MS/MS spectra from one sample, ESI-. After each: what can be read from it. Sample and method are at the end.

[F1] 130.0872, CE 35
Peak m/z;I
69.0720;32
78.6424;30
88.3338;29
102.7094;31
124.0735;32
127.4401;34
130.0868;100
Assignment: Ion formula probably C6H12NO2-. This scan alone may not settle the call. Some main peaks are unassigned, so the spectrum may be mixed. Retention 5.4 min.

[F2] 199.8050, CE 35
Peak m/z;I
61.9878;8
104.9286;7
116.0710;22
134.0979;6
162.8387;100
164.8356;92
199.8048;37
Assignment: Reads as inorganic or metal-containing ion. Estimated probability 0.80. Retention 5.4 min.

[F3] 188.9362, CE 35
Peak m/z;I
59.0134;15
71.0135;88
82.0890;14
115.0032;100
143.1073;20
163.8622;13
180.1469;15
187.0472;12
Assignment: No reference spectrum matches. Formula: undetermined. Retention 5.4 min.

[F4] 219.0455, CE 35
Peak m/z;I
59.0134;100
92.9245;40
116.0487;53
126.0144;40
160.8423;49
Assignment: The ion is C6H14ClO6-. The selected precursor is its M+2 isotope peak. Retention 5.5 min.

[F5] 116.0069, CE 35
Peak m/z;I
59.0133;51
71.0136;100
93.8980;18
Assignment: Ion formula probably C4H3O4-. The selected precursor is its M+1 isotope peak. Estimated probability 0.84. The spectrum may be mixed. Retention 5.4 min.

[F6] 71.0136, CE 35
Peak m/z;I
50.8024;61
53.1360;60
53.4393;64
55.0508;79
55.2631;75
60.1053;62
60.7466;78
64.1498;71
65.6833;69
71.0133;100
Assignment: The ion is C3H3O2-. May be an in-source fragment. Some main peaks are unassigned, so the spectrum may be mixed. Retention 5.4 min.

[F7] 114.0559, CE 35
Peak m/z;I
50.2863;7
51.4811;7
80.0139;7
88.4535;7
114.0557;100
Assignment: Ion formula probably C5H8NO2-. This scan alone may not settle the call. Retention 5.5 min.

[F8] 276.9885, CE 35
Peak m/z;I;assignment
55.0129;4;
59.0843;3;
61.9207;3;
78.9587;100;O3P-
96.9692;26;H2O4P-
108.9015;7;
125.8725;5;
160.8415;3;
162.8387;8;
179.0105;4;
258.2498;4;
276.9881;56;precursor
Assignment: [M-H]- of C5H12O9P2; a weak lead is 3-Methyl-1,2,3,4-tetrahydroxybutane-1,3-cyclic bisphosphate, CC1(CO)OP(=O)(O)OP(=O)(O)OCC1O or something close to it. Estimated probability 0.70. Retention 5.5 min.
Chance of each structure for C5H12O9P2 [M-H]-: 3-Methyl-1,2,3,4-tetrahydroxybutane-1,3-cyclic bisphosphate, CC1(CO)OP(=O)(O)OP(=O)(O)OCC1O 0.27; [2-(phosphonooxymethyl)oxolan-3-yl] dihydrogen phosphate, O=P(O)(O)OCC1OCCC1OP(=O)(O)O 0.15; something else 0.58

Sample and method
Species: Vibrio cholerae
Acquired on: Thermo Fusion Orbitrap
Study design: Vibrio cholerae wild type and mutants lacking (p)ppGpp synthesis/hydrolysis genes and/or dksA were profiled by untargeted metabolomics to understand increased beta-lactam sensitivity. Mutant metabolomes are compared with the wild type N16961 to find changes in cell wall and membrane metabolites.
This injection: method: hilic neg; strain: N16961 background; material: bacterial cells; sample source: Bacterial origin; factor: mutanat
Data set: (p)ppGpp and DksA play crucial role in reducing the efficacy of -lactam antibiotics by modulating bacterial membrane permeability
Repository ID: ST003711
